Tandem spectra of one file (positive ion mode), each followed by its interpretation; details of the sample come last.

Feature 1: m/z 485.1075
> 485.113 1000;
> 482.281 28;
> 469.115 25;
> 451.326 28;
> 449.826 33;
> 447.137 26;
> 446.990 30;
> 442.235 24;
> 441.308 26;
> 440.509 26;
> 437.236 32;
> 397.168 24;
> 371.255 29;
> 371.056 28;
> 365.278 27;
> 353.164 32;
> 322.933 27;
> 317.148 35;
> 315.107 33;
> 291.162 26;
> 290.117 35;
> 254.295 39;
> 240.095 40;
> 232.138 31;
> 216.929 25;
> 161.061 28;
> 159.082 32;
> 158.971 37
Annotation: Ion formula probably C23H21F3N2NaO3S+. Another ion of the same compound would help confirm this. Eluted at 7.6 min.

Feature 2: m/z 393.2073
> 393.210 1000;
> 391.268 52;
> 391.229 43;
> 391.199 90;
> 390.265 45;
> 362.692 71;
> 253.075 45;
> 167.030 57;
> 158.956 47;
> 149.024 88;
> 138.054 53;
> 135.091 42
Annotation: Ion formula probably C25H29O4+. Eluted at 10.6 min.

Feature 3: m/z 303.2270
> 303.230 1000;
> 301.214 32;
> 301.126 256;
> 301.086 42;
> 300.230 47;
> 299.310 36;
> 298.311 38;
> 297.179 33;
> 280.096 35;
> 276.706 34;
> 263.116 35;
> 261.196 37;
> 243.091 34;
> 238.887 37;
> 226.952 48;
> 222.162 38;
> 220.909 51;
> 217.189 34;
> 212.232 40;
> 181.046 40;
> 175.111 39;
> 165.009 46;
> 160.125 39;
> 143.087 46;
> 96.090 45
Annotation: Ion formula probably C18H32NaO2+. Another ion of the same compound would help confirm this. Eluted at 9.2 min.

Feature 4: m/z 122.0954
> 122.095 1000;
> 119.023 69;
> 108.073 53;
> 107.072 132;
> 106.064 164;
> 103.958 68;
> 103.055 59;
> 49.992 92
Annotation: The ion is C8H12N+. This scan alone may not settle the call. Eluted at 5.9 min.

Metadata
Organism: Cyanobacteria
Instrument: maXis
Preparation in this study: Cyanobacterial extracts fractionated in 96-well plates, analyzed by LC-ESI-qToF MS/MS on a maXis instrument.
Method: LC-ESI-qToF MS/MS, maXis
Dataset: Cyanobacteria
